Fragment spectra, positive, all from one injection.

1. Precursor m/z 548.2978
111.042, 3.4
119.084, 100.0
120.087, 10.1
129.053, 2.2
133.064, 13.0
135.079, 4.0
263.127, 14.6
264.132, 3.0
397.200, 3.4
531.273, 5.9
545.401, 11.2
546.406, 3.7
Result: Ranked ion formulas (unconfirmed): C25H46N3O8S+ (88% of fragment height). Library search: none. Retention time: 12.5 min.

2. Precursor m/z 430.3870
95.084, 2.0
158.965, 4.4
226.952, 4.0
311.294, 100.0 = C20H39O2+
312.297, 18.1
313.301, 2.5
430.388, 26.4 = precursor
Result: Tentatively bis(2-hydroxyethyl)-methyl-(2-octadecanoyloxyethyl)azanium, CCCCCCCCCCCCCCCCCC(=O)OCC[N+](C)(CCO)CCO or a related isomer (C25H52NO4, [M]+). Retention time: 12.2 min.
Structure candidates, most likely first: bis(2-hydroxyethyl)-methyl-(2-octadecanoyloxyethyl)azanium, CCCCCCCCCCCCCCCCCC(=O)OCC[N+](C)(CCO)CCO as [M]+ 0.62 | 2-(2-prop-2-enoxyethoxy)ethyl octadecanoate, C=CCOCCOCCOC(=O)CCCCCCCCCCCCCCCCC as [M+NH4]+ 0.04 | 2-[2-[2-(methylamino)ethoxy]ethoxy]ethyl octadecanoate, CCCCCCCCCCCCCCCCCC(=O)OCCOCCOCCNC as [M+H]+ 0.03 | none of these 0.31

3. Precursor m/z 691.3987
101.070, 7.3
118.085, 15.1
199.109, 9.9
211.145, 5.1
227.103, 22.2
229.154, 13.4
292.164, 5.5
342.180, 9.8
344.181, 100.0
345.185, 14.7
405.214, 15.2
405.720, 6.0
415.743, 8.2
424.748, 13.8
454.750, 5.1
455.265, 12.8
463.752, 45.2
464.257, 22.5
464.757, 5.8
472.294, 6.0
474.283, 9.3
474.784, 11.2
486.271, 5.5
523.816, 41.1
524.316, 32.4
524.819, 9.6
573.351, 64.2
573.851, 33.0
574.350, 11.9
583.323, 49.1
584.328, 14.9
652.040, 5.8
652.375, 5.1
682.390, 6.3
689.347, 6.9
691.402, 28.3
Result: Fragments with one fitting formula: 118.085 C5H12NO2+, 101.070 C4H9N2O+. No formula scored well. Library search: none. Retention time: 6.9 min.

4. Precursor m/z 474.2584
107.965, 2.4
119.086, 2.1
120.964, 9.2
145.996, 3.3
195.003, 12.5
275.156, 2.0
311.257, 26.4 = C19H35O3+
312.262, 6.3
351.248, 5.6 = C19H36NaO4+
413.206, 16.0 = C19H35NaO6P+ loss of C2H7NO
431.217, 100.0 = C19H37NaO7P+ loss of C2H5N
431.283, 3.5
432.220, 23.3
433.220, 6.2
474.257, 34.1 = precursor
Result: A weak lead: LPE 16:1, C21H42NO7P, [M+Na]+. Retention time: 9.6 min.

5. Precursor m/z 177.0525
95.085, 2.6
97.967, 4.8
100.929, 5.1
105.069, 4.1 = C8H9+ loss of C2O3
113.861, 2.4
119.048, 3.9
120.018, 5.5
120.044, 4.7
121.028, 58.6 = C7H5O2+ loss of C3H4O
122.032, 10.4
123.062, 5.0
123.085, 2.9
123.123, 2.6
131.048, 7.1 = C9H7O+ loss of CH2O2
149.023, 100.0 = C8H5O3+ loss of C2H4
149.130, 6.3
150.027, 19.7
150.139, 3.6
151.027, 7.1
151.942, 4.1
152.963, 4.5
158.910, 4.4
165.022, 2.9
167.034, 4.0
Result: Likely formula C10H8O3 ([M+H]+, ion C10H9O3+). A better scan would help confirm this. Retention time: 7.8 min.

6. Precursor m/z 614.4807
131.068, 8.1 = C6H11O3+
133.084, 100.0 = C6H13O3+
134.089, 9.7
135.091, 2.3
177.112, 32.0 = C8H17O4+
178.115, 6.4
221.138, 10.4
239.149, 3.1
265.163, 4.0
283.175, 2.2
309.195, 3.2
327.199, 2.2
371.229, 4.5
415.254, 79.5 = C18H39O10+
416.256, 13.6
614.482, 15.5 = precursor
Result: Likely formula C31H64O10 ([M+NH4]+, ion C31H68NO10+). Retention time: 11.9 min.
Structure candidates for C31H64O10 [M+NH4]+, most likely first: CCCCCCCCCCCCCOCCOCCOCCOCCOCCOCCOCCOCCOCCO 0.05 | CCCCCCCC(CCCCC)OCCOCCOCCOCCOCCOCCOCCOCCOCCO 0.05 | CCCCCCCCCCCC(C)OCCOCCOCCOCCOCCOCCOCCOCCOCCO (in silico) 0.03 | none of these 0.87

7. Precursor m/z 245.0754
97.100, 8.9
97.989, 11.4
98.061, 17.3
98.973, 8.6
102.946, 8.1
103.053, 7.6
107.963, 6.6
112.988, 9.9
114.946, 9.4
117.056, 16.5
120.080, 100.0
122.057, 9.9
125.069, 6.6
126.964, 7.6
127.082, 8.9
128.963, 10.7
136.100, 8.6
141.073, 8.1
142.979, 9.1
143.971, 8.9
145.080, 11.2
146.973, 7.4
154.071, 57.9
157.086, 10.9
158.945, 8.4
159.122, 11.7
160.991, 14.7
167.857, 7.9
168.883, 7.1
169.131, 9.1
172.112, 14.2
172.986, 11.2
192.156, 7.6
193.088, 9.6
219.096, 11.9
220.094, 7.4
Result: Ranked ion formulas (unconfirmed): C9H13N2O6+ (41% of fragment height). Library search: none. Retention time: 7.8 min.

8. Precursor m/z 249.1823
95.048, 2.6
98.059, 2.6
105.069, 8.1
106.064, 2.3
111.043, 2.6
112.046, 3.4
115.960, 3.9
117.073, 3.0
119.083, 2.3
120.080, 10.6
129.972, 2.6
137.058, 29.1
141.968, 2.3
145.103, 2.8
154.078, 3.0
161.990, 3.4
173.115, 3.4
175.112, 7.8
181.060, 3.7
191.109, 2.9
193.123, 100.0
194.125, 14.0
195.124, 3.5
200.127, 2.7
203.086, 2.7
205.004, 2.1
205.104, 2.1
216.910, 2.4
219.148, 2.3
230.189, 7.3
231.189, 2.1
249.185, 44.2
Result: Ranked ion formulas (unconfirmed): C16H25O2+ (39% of fragment height). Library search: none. Retention time: 9.9 min.

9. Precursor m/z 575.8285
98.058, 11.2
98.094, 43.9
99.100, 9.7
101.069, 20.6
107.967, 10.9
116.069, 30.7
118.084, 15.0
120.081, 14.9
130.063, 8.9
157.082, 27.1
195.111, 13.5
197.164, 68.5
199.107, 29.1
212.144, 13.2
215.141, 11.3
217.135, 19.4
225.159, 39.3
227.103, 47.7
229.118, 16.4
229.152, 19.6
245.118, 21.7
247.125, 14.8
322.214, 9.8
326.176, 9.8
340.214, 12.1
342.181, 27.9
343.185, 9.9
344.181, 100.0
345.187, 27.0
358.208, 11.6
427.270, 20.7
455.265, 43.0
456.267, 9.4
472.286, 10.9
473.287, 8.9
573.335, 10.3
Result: Fragments with one fitting formula: 118.084 C5H12NO2+, 116.069 C5H10NO2+, 101.069 C4H9N2O+, 98.094 C6H12N+. No formula scored well. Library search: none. Retention time: 6.9 min.

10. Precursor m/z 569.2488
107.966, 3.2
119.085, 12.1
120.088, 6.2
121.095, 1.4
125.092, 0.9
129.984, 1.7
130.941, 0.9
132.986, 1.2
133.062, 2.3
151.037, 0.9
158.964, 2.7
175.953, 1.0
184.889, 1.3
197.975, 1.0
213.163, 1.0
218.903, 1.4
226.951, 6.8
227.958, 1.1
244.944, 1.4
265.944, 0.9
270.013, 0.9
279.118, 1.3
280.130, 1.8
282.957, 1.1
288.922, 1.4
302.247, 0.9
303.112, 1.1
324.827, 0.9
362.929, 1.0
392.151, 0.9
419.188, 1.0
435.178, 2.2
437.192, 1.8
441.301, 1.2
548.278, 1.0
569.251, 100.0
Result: Fragments with one fitting formula: 121.095 C4H13N2O2+, 119.085 C9H11+. No formula scored well. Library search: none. Retention time: 11.6 min.

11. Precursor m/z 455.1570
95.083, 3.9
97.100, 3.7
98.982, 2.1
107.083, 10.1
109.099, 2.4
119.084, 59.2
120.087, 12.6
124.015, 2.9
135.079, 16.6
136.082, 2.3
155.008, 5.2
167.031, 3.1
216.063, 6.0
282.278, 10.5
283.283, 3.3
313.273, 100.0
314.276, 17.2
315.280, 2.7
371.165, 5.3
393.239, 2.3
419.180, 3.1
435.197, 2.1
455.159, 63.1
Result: Ion formula probably C19H27N4O7S+. The call may need more than this one scan. Retention time: 10.4 min.

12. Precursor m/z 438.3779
109.098, 2.0
133.084, 87.0
134.088, 5.5
151.095, 10.7 = C6H15O4+
157.084, 4.0
158.963, 2.5
177.111, 16.8
195.122, 7.4 = C8H19O5+
239.148, 100.0 = C10H23O6+
240.154, 7.5
241.153, 2.6
436.339, 28.5
Result: Likely formula C23H48O6 ([M+NH4]+, ion C23H52NO6+). Class: Organooxygen compounds. Retention time: 12.0 min.
Structure candidates for C23H48O6 [M+NH4]+, most likely first: 2-[2-[2-[2-(2-tridecoxyethoxy)ethoxy]ethoxy]ethoxy]ethanol, CCCCCCCCCCCCCOCCOCCOCCOCCOCCO 0.13 | CCCCCCCCCCCC(C)OCCOCCOCCOCCOCCO (in silico) 0.12 | none of these 0.75

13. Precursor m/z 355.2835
95.085, 100.0 = C7H11+
96.092, 10.6
97.063, 9.4 = C6H9O+
98.057, 10.6
99.079, 10.0 = C6H11O+
109.099, 36.4 = C8H13+
112.089, 11.5
115.052, 13.9 = C9H7+
115.960, 10.9
119.087, 11.2
123.116, 13.0 = C9H15+
125.129, 11.2
126.135, 10.3
135.115, 11.5 = C10H15+
136.071, 13.9
137.131, 13.9 = C10H17+
149.128, 10.0
153.158, 12.4
155.143, 34.5 = C10H19O+
155.177, 10.0 = C11H23+
156.147, 10.6
160.953, 10.3
164.076, 11.8
183.978, 11.2
184.889, 17.9
204.955, 11.2
211.041, 12.4
220.938, 11.5
253.248, 10.9 = C17H33O+
267.075, 9.7
289.974, 10.6
293.051, 9.7
308.287, 17.3
309.290, 11.5
353.264, 12.1
355.280, 21.2 = precursor
Result: Ion formula probably C21H39O4+. Retention time: 10.9 min.

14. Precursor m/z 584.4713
119.083, 9.9 = C9H11+
133.084, 100.0 = C6H13O3+
134.089, 3.9
177.112, 37.7 = C8H17O4+
178.114, 4.1
221.139, 6.2
265.164, 3.8
283.176, 5.2
313.271, 3.0
327.201, 3.4
371.227, 76.4 = C16H35O9+
372.231, 17.5
373.236, 2.2
567.449, 3.2
581.287, 2.2
584.471, 15.8 = precursor
Result: Ion formula probably C30H66NO9+. Class: Organooxygen compounds. Retention time: 12.6 min.
Structure candidates for C30H62O9 [M+NH4]+, most likely first: CCCCCCCCCCCCCCOCCOCCOCCOCCOCCOCCOCCOCCO 0.47 | none of these 0.53

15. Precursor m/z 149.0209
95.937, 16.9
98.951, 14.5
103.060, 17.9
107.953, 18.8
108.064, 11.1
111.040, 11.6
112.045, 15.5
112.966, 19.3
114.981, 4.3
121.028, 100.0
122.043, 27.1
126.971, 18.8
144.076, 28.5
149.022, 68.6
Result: Ion formula probably C8H5O3+. Possibly formed in the source. Much of the strong signal is not assigned to this ion. Retention time: 7.8 min.

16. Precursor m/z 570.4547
131.069, 2.9
133.085, 87.3 = C6H13O3+
134.087, 10.8
135.089, 2.1
151.096, 2.5
157.081, 2.0
158.963, 6.3
177.112, 52.9 = C8H17O4+
195.121, 2.0
220.933, 2.0
221.137, 11.0 = C10H21O5+
226.951, 8.0
239.144, 2.4
265.160, 4.2 = C12H25O6+
283.173, 7.4 = C12H27O7+
327.203, 5.9
371.227, 100.0 = C16H35O9+
372.231, 21.5
437.184, 2.5
570.457, 12.7 = precursor
Result: Likely formula C29H60O9 ([M+NH4]+, ion C29H64NO9+). Class: Organooxygen compounds. Retention time: 11.9 min.
Structure candidates for C29H60O9 [M+NH4]+, most likely first: CCCCCCCCCCCC(C)OCCOCCOCCOCCOCCOCCOCCOCCO 0.27 | CCCCCCCCCCCCCOCCOCCOCCOCCOCCOCCOCCOCCO 0.18 | none of these 0.55

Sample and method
The study covers: Xenorhabdus, Photorhabdus
Acquired on: impact
Preparation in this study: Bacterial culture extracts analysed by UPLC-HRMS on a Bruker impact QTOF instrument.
Title: Xenorhabdus Photorhabdus GoetheUni
